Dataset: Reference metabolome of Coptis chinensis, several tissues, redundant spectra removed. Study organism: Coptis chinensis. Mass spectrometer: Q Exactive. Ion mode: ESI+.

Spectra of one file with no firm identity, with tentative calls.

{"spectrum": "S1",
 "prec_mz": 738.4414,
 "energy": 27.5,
 "peaks": [[53.040,67,"C4H5+"],[67.055,60,"C5H7+"],[69.034,54,"C4H5O+"],[73.029,292,"C3H5O2+"],[79.055,44,"C6H7+"],[81.034,149,"C5H5O+"],[81.071,73,"C6H9+"],[85.029,48,"C4H5O2+"],[87.045,38],[93.070,90,"C7H9+"],[95.086,74,"C7H11+"],[97.029,82,"C5H5O2+"],[99.045,999,"C5H7O2+"],[105.070,41,"C8H9+"],[107.086,50,"C8H11+"],[109.101,38],[119.086,44,"C9H11+"],[121.101,45,"C9H13+"],[127.039,113,"C6H7O3+"],[133.101,40,"C10H13+"],[135.116,40,"C10H15+"],[141.055,46,"C7H9O3+"],[243.086,248,"C11H15O6+"],[261.221,37],[369.244,46,"C24H33O3+"],[565.317,56],[583.328,80],[601.337,58]]}
Result: C39H64NO12+; most likely C39H60O12 as [M+NH4]+. No structure assigned.

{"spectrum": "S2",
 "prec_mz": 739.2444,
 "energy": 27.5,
 "peaks": [[71.050,36],[85.029,37],[285.076,999,"C16H13O5+"],[593.186,183,"C28H33O14+"],[739.241,34,"precursor"]]}
Result: [M+H]+ of C34H42O18; a weak lead is COc1cc(O)c2c(=O)cc(-c3ccc(OC4OC(COC5OC(C)C(O)C(O)C5O)C(O)C(O)C4OC4OC(C)C(O)C(O)C4O)cc3)oc2c1 or something close to it. Class: Flavonoids.
Ranked candidates for C34H42O18 [M+H]+: COc1ccc(-c2cc(=O)c3c(O)cc(OC4OC(COC5OC(C)C(O)C(O)C5O)C(O)C(O)C4OC4OC(C)C(O)C(O)C4O)cc3o2)cc1 (30%) | COc1cc(O)c2c(=O)cc(-c3ccc(OC4OC(COC5OC(C)C(O)C(O)C5O)C(O)C(O)C4OC4OC(C)C(O)C(O)C4O)cc3)oc2c1 (7%) | none of these (63%)

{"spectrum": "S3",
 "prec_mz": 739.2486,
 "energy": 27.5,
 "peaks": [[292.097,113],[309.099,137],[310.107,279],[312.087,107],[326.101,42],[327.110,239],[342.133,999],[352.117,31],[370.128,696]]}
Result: The ion at 370.128 would be the monomer if this is a proton-bound dimer. Candidate ion formulas, none certain: C40H39N2O12+ (98% of fragment height). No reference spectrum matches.

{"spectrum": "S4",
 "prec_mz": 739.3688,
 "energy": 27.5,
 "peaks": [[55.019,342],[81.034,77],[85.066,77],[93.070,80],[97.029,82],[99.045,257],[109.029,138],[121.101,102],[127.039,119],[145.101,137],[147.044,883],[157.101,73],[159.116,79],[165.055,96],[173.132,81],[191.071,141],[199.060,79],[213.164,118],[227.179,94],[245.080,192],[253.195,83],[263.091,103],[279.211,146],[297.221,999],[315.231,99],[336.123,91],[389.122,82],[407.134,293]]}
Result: Small ions: 173.132 C13H17+, 159.116 C12H15+, 157.101 C12H13+, 145.101 C11H13+, 127.039 C6H7O3+, 121.101 C9H13+, 109.029 C6H5O2+, 99.045 C5H7O2+, 97.029 C5H5O2+, 93.070 C7H9+, 85.066 C5H9O+, 81.034 C5H5O+. No confident formula. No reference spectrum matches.

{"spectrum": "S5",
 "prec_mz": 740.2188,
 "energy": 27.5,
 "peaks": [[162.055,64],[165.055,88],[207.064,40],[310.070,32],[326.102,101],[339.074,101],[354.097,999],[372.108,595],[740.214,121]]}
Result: Candidate ion formulas, none certain: C36H38NO16+ (93% of fragment height). The first would be C36H34O16 as [M+NH4]+. If C36H38NO16+: assigned ions: 372.108 C19H18NO7+, 354.097 C19H16NO6+, 326.102 C18H16NO5+, 207.064 C11H11O4+, 165.055 C9H9O3+, 162.055 C9H8NO2+. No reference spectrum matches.

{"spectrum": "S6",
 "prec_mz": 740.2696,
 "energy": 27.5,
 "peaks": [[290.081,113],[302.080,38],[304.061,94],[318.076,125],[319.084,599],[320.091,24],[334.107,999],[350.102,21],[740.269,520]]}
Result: Candidate ion formulas, none certain: C41H42NO12+ (100% of fragment height); C27H47N3NaO19+ (100% of fragment height). The first would be C41H41NO12 as [M+H]+. If C41H42NO12+: fragment formulas: 334.107 C20H16NO4+, 318.076 C19H12NO4+, 304.061 C18H10NO4+, 290.081 C18H12NO3+. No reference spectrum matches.

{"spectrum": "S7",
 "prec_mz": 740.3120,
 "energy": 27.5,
 "peaks": [[105.070,41,"C8H9+"],[133.065,39],[161.060,49,"C10H9O2+"],[166.062,100,"C9H10O3+•"],[175.075,51,"C11H11O2+"],[181.086,469,"C10H13O3+"],[190.063,166,"C11H10O3+•"],[199.075,232,"C13H11O2+"],[205.086,350,"C12H13O3+"],[276.114,50],[289.085,59,"C19H13O3+"],[304.110,97],[305.081,37],[305.117,170,"C20H17O3+"],[307.131,36],[319.083,94],[320.093,83,"C19H14NO4+"],[321.113,246,"C20H17O4+"],[334.107,168,"C20H16NO4+"],[335.130,109,"C24H17NO+•"],[336.136,516,"C21H20O4+•"],[337.106,47,"C20H17O5+"],[367.154,999,"C22H23O5+"],[427.175,220,"C24H27O7+"],[497.182,79],[524.171,37],[528.164,44],[542.178,46]]}
Result: Best ion formula, uncertain: C35H50NO16+.

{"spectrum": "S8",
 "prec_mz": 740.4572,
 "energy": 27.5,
 "peaks": [[53.039,67,"C4H5+"],[67.055,67,"C5H7+"],[69.034,61,"C4H5O+"],[69.071,23],[73.029,275,"C3H5O2+"],[81.034,151,"C5H5O+"],[81.071,100,"C6H9+"],[85.029,57,"C4H5O2+"],[87.045,21],[93.070,46,"C7H9+"],[95.086,80,"C7H11+"],[97.029,89,"C5H5O2+"],[99.045,999,"C5H7O2+"],[105.071,22],[107.086,41,"C8H11+"],[109.029,25],[109.102,48,"C8H13+"],[121.065,42,"C8H9O+"],[127.039,112,"C6H7O3+"],[141.054,25],[243.086,301,"C11H15O6+"],[353.248,21],[371.256,44],[389.268,25],[407.277,47],[567.332,52],[585.341,69],[603.351,57]]}
Result: C39H66NO12+; most likely C39H62O12 as [M+NH4]+. No structure assigned.
